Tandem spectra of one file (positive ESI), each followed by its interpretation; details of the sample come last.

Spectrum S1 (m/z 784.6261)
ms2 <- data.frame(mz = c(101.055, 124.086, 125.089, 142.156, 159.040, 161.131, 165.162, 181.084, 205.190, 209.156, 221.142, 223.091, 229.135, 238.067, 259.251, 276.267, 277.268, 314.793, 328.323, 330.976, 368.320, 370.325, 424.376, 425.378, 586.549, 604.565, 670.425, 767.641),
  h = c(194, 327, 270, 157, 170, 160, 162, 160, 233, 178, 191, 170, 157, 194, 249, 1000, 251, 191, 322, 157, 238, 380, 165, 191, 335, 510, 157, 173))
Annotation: Tentative composition C45H86NO9+. RT = 11.3 min

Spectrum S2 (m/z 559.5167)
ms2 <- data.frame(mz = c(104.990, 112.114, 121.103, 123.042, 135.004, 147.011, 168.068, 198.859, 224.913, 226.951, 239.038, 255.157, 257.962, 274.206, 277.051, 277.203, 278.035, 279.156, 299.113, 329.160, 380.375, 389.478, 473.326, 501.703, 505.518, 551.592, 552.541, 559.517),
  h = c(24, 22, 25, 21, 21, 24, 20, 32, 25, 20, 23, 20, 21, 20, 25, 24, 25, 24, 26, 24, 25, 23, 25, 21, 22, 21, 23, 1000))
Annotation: Tentative composition C34H68N2NaO2+. Another ion of the same compound would help confirm this. RT = 12.2 min

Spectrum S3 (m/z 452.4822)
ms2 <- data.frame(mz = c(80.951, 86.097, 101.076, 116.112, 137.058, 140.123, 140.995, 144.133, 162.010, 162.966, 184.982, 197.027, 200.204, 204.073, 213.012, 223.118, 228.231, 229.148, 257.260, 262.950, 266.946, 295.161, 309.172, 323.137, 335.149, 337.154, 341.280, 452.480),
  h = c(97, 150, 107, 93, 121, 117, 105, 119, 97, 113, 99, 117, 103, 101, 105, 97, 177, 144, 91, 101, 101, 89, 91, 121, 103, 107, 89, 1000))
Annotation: Tentative composition C30H62NO+. RT = 11.9 min

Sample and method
Species: Porites
Mass spectrometer: maXis
Study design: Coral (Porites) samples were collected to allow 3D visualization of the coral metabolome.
Material: coral tissue
Data set: 3D Coral Metabolomics
Repository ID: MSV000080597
